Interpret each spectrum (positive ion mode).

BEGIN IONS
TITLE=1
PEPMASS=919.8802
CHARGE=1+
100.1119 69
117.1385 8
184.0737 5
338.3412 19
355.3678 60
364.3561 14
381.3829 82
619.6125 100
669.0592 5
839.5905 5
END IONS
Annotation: Small ions: 117.1385 C6H17N2+, 100.1119 C6H14N+. No confident formula. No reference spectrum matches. RT = 1180 s

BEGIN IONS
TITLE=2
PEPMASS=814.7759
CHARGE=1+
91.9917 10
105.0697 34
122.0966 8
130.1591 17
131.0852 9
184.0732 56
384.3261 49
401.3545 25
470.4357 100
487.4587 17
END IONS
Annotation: Small ions: 131.0852 C10H11+, 130.1591 C8H20N+, 122.0966 C8H12N+, 105.0697 C8H9+. No confident formula. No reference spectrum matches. RT = 1181 s

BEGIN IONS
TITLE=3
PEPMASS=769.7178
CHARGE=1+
105.0696 42 C8H9+
117.0701 8 C9H9+
131.0855 15 C10H11+
174.0101 5
355.9461 4
384.3264 42 C26H42NO+
401.3513 15 C26H45N2O+
470.4352 100 C32H56NO+
487.4587 10
583.4314 5
END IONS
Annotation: Tentatively the lipid Cer 50:6;O2 (C50H89NO3, [M+NH4]+). Estimated probability 0.64. RT = 1182 s

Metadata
Source: Homo sapiens
Instrument: Thermo Q Exactive Orbitrap
This injection: genotype: wild type; treatment: 13C3 serine tracer; material: lung cancer cells; time: 24 hours; method: reversed phase C30, positive mode; strain: A549
Title: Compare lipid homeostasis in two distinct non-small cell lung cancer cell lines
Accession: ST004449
